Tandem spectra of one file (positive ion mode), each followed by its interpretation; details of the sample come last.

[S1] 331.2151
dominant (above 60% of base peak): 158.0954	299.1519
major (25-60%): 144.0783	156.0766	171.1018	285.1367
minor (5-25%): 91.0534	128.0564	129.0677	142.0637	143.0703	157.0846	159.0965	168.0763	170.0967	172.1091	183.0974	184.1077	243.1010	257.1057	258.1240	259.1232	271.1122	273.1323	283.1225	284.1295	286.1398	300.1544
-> Ion formula probably C23H27N2+. A better scan would help confirm this. Much of the strong signal is not assigned to this ion. Elutes at 102 s.

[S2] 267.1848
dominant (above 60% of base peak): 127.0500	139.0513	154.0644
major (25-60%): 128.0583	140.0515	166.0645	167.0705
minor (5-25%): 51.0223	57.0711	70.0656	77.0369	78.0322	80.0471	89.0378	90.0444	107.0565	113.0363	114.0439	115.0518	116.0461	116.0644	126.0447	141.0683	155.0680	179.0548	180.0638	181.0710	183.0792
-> Probably not a sample metabolite as such: calcium adduct ion, CaC14H29NO+. Elutes at 103 s.

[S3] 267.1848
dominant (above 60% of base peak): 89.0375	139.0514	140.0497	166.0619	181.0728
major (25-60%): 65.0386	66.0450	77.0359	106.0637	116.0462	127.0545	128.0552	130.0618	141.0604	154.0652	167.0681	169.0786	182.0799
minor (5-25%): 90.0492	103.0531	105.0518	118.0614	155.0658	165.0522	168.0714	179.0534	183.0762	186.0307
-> Probably not a sample metabolite as such: calcium adduct ion, CaC14H29NO+. Elutes at 103 s.

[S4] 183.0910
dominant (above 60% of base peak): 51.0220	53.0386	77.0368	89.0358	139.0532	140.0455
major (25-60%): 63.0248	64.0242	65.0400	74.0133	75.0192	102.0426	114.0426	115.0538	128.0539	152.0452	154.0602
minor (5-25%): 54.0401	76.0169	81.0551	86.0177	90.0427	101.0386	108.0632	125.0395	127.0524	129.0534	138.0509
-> Ion formula C12H11N2+; adduct and structure open. A better scan would help confirm this. Much of the strong signal is not assigned to this ion. Elutes at 103 s.

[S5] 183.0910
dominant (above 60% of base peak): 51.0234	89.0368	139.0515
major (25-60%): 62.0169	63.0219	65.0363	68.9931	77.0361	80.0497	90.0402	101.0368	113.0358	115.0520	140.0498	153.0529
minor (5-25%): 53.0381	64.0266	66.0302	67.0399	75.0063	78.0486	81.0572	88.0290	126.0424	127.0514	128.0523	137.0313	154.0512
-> Ion formula C12H11N2+; adduct and structure open. A better scan would help confirm this. Much of the strong signal is not assigned to this ion. Elutes at 104 s.

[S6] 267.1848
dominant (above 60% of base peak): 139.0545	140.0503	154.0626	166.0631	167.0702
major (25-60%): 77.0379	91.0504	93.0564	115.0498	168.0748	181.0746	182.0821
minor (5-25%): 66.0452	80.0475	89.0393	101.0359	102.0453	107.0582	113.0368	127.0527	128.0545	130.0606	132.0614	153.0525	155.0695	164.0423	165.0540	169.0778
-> Probably not a sample metabolite as such: calcium adduct ion, CaC14H29NO+. Elutes at 104 s.

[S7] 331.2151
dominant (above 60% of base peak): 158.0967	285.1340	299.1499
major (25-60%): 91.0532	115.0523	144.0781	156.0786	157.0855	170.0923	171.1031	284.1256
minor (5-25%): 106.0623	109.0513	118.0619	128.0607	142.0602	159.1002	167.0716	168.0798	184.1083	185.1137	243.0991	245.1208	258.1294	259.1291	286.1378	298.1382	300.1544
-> Ion formula probably C23H27N2+. Much of the strong signal is not assigned to this ion. Elutes at 104 s.

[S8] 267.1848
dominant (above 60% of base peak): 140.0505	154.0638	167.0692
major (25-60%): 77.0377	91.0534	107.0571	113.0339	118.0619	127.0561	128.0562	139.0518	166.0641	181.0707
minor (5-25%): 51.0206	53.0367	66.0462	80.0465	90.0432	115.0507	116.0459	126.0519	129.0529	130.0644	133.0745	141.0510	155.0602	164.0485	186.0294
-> Probably not a sample metabolite as such: calcium adduct ion, CaC14H29NO+. Elutes at 105 s.

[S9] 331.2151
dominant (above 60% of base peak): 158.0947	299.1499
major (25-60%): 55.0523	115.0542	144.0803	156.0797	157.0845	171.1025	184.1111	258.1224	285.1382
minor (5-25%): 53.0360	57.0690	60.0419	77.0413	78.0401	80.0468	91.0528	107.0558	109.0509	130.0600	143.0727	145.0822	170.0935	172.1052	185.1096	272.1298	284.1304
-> Ion formula probably C23H27N2+. Much of the strong signal is not assigned to this ion. Elutes at 105 s.

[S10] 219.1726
dominant (above 60% of base peak): 65.0375 [C5H5+ (loss of C10H18O)]	91.0547 [C7H7+ (loss of C8H16O)]
major (25-60%): 51.0214 [C4H3+ (loss of C11H20O)]	53.0399 [C4H5+ (loss of C11H18O)]	77.0372 [C6H5+ (loss of C9H18O)]	115.0516	128.0621
minor (5-25%): 66.0400	67.0539 [C5H7+ (loss of C10H16O)]	74.0100	79.0438	79.0542 [C6H7+ (loss of C9H16O)]	80.0591	89.0365	95.0574	102.0431	103.0556	105.0544	113.0363	116.0592	129.0663	131.0494	131.0858 [C10H11+ (loss of C5H12O)]	135.0902	141.9548	152.0627	176.0423	217.0675
-> C15H23O+; most likely C15H22O as [M+H]+. No structure assigned. A better scan would help confirm this. Elutes at 105 s.

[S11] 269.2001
dominant (above 60% of base peak): 80.0492 [C5H6N+ (loss of C13H19N)]	107.0600 [C6H7N2+ (loss of C12H18)]
minor (5-25%): 53.0383 [C4H5+]	65.0385 [C5H5+]	66.0463	81.0542	90.0437	93.0558	108.0651	115.0557	140.0530	156.0785	166.0642	167.0693	183.0874
trace (below 5%): 67.0481	77.0376 [C6H5+ phenyl]	78.0351	90.0333 [C6H4N+ (loss of C12H21N)]	92.0467	118.0521	128.0457	129.0667	130.0619	139.0522	168.0765	169.0818	182.0818
-> [M+H]+ of C18H24N2, probably 6PPD, CC(C)CC(C)Nc1ccc(Nc2ccccc2)cc1. Likely class: Organonitrogen compounds. Elutes at 107 s.
Possible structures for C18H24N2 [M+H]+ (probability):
  0.89 6PPD, CC(C)CC(C)Nc1ccc(Nc2ccccc2)cc1
  0.04 4-N-hexan-2-yl-1-N-phenylbenzene-1,4-diamine, CCCCC(C)Nc1ccc(Nc2ccccc2)cc1
  0.07 none of these

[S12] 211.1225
dominant (above 60% of base peak): 51.0228 [C4H3+ (loss of C10H12N2)]	65.0372 [C5H5+ (loss of C9H10N2)]	77.0382 [C6H5+ (loss of C8H10N2)]	139.0523 [C11H7+ (loss of C3H8N2)]	167.0721
major (25-60%): 76.0264	89.0386 [C7H5+ (loss of C7H10N2)]	90.0459	91.0538 [C7H7+ (loss of C7H8N2)]	115.0534 [C9H7+ (loss of C5H8N2)]	140.0509	166.0624
minor (5-25%): 50.0141	63.0221 [C5H3+ (loss of C9H12N2)]	64.0267	66.0441	80.0497 [C5H6N+ (loss of C9H9N)]	89.0197	92.0543	93.0592	117.0602	118.0612	119.0588 [C7H7N2+ (loss of C7H8)]	126.0449	127.0411	127.0540 [C10H7+ (loss of C4H8N2)]	141.0506	154.0647 [C11H8N+ (loss of C3H7N)]
-> C14H15N2+; most likely C14H14N2 as [M+H]+. No structure assigned. Elutes at 108 s.
Possible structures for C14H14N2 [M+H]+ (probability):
  0.07 N,N-diphenylaziridin-1-amine, c1ccc(N(c2ccccc2)N2CC2)cc1
  0.05 2-ethenyl-1,1-diphenylhydrazine, C=CNN(c1ccccc1)c1ccccc1
  0.88 none of these

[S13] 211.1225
dominant (above 60% of base peak): 65.0379 [C5H5+ (loss of C9H10N2)]	77.0370 [C6H5+ (loss of C8H10N2)]	91.0539 [C7H7+ (loss of C7H8N2)]	139.0501	167.0722
major (25-60%): 51.0227 [C4H3+ (loss of C10H12N2)]	63.0224 [C5H3+ (loss of C9H12N2)]	101.0380 [C8H5+ (loss of C6H10N2)]	102.0397	113.0382 [C9H5+ (loss of C5H10N2)]	115.0522 [C9H7+ (loss of C5H8N2)]	117.0564	140.0508
minor (5-25%): 50.0159	52.0249	64.0298	66.0442	78.0426	89.0374 [C7H5+ (loss of C7H10N2)]	114.0432	116.0548	118.0711	123.0039	128.0632	141.0669	165.0663	166.0682	181.0806
-> C14H15N2+; most likely C14H14N2 as [M+H]+. No structure assigned. Elutes at 108 s.
Possible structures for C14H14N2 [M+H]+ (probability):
  0.07 N,N-diphenylaziridin-1-amine, c1ccc(N(c2ccccc2)N2CC2)cc1
  0.05 2-ethenyl-1,1-diphenylhydrazine, C=CNN(c1ccccc1)c1ccccc1
  0.88 none of these

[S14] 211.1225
dominant (above 60% of base peak): 51.0220 [C4H3+ (loss of C10H12N2)]	77.0370 [C6H5+ (loss of C8H10N2)]	167.0718
major (25-60%): 65.0387 [C5H5+ (loss of C9H10N2)]	89.0369 [C7H5+ (loss of C7H10N2)]	91.0530 [C7H7+ (loss of C7H8N2)]	128.0581	139.0520	166.0617
minor (5-25%): 53.0355	64.0169 [C4H2N+ (loss of C10H13N)]	64.0331	66.0461	67.0450	78.0400	87.0232	90.0429	92.0556	103.0551 [C8H7+ (loss of C6H8N2)]	113.0374 [C9H5+ (loss of C5H10N2)]	114.0495	115.0562	116.0541	116.0642	117.0550	140.0501 [C10H6N+ (loss of C4H9N)]	168.0852	181.0769 [C12H9N2+ (loss of C2H6)]
-> C14H15N2+; most likely C14H14N2 as [M+H]+. No structure assigned. A better scan would help confirm this. Elutes at 109 s.

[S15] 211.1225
dominant (above 60% of base peak): 51.0230 [C4H3+ (loss of C10H12N2)]	77.0384 [C6H5+ (loss of C8H10N2)]	91.0530 [C7H7+ (loss of C7H8N2)]
major (25-60%): 65.0388 [C5H5+ (loss of C9H10N2)]	115.0519	139.0533 [C11H7+ (loss of C3H8N2)]	140.0502 [C10H6N+ (loss of C4H9N)]	167.0718
minor (5-25%): 50.0155	66.0461	74.0157	78.0456	89.0392 [C7H5+ (loss of C7H10N2)]	90.0461	93.0563	101.0328	102.0472	104.0440	114.0529	116.0548	119.0631	127.0474	128.0607	138.0438	166.0614	168.0754	180.0744	181.0717
-> C14H15N2+; most likely C14H14N2 as [M+H]+. No structure assigned. Elutes at 109 s.
Possible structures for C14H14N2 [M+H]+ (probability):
  0.07 N,N-diphenylaziridin-1-amine, c1ccc(N(c2ccccc2)N2CC2)cc1
  0.05 2-ethenyl-1,1-diphenylhydrazine, C=CNN(c1ccccc1)c1ccccc1
  0.88 none of these

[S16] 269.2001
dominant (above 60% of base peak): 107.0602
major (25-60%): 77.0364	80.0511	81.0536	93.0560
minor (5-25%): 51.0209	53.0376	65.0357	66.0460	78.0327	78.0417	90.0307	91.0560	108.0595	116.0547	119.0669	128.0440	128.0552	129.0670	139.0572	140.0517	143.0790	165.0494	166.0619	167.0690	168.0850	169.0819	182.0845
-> Ion formula C18H25N2+; adduct and structure open. A better scan would help confirm this. Much of the strong signal is not assigned to this ion. Elutes at 110 s.

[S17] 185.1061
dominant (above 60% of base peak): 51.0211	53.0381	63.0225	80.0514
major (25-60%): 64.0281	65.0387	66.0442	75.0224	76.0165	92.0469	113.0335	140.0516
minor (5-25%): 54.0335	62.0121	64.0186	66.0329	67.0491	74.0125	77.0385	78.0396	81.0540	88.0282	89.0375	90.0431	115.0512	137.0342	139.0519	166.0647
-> Ion formula C12H13N2+; adduct and structure open. A better scan would help confirm this. Much of the strong signal is not assigned to this ion. Elutes at 110 s.

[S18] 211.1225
dominant (above 60% of base peak): 51.0216 [C4H3+ (loss of C10H12N2)]	65.0379 [C5H5+ (loss of C9H10N2)]	77.0387 [C6H5+ (loss of C8H10N2)]	167.0749
major (25-60%): 66.0455	91.0540 [C7H7+ (loss of C7H8N2)]	139.0531 [C11H7+ (loss of C3H8N2)]	140.0531	166.0641 [C12H8N+ (loss of C2H7N)]
minor (5-25%): 50.0115	54.0345 [C3H4N+ (loss of C11H11N)]	63.0223 [C5H3+ (loss of C9H12N2)]	75.0200	78.0454	80.0474	89.0383 [C7H5+ (loss of C7H10N2)]	92.0498 [C6H6N+ (loss of C8H9N)]	102.0442	103.0513	113.0359	115.0533 [C9H7+ (loss of C5H8N2)]	117.0532	118.0619	127.0502	128.0618	141.0672	143.0659	181.0703
-> C14H15N2+; most likely C14H14N2 as [M+H]+. No structure assigned. Elutes at 110 s.
Possible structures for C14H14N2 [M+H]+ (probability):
  0.07 N,N-diphenylaziridin-1-amine, c1ccc(N(c2ccccc2)N2CC2)cc1
  0.05 2-ethenyl-1,1-diphenylhydrazine, C=CNN(c1ccccc1)c1ccccc1
  0.88 none of these

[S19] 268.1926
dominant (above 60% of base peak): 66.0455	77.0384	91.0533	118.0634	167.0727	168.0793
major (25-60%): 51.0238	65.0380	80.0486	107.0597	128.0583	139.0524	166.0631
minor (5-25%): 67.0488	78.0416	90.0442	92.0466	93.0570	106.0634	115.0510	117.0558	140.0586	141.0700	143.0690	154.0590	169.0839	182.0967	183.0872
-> Fragments with one fitting formula: 77.0384 C6H5+, 51.0238 C4H3+. Formula: undetermined. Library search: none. Elutes at 111 s.

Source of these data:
Source: Antarctic bacteria
Instrument: Agilent QTOF
Medium: M2
Data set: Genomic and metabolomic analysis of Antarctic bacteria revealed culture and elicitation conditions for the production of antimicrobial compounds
Keywords: Metabolome, Antarctic, Bacteria
Repository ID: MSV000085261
